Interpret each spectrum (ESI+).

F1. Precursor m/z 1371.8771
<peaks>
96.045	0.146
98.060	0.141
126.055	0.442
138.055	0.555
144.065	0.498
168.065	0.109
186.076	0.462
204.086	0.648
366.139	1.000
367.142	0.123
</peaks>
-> By mass alone: 168.065 C8H10NO3+, 144.065 C6H10NO3+, 138.055 C7H8NO2+, 126.055 C6H8NO2+, 98.060 C5H8NO+, 96.045 C5H6NO+. No formula scored well. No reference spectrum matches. Elutes at 184 s.

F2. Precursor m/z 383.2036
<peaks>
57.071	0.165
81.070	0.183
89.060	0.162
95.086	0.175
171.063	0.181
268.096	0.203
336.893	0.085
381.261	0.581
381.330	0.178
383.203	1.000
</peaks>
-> Best ion formula, uncertain: C18H32NaO7+. The call may need more than this one scan. Elutes at 184 s.

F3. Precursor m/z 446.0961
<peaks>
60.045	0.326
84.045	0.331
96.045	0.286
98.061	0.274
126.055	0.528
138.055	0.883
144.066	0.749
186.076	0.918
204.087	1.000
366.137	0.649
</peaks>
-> Tentatively beta-Galp6S-(1->4)-GlcpNAc, CC(=O)NC1C(O)OC(CO)C(OC2OC(COS(=O)(=O)O)C(O)C(O)C2O)C1O or a related isomer (C14H25NO14S, [M+H-H2O]+). Class: Organooxygen compounds. Confidence 0.50. Elutes at 191 s.
Peak assignments: 60.045 = C2H6NO+; 84.045 = C4H6NO+; 96.045 = C5H6NO+; 98.061 = C5H8NO+; 126.055 = C6H8NO2+; 138.055 = C7H8NO2+; 144.066 = C6H10NO3+; 186.076 = C8H12NO4+; 204.087 = C8H14NO5+

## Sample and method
Species: Mus musculus
Acquired on: Q Exactive
Study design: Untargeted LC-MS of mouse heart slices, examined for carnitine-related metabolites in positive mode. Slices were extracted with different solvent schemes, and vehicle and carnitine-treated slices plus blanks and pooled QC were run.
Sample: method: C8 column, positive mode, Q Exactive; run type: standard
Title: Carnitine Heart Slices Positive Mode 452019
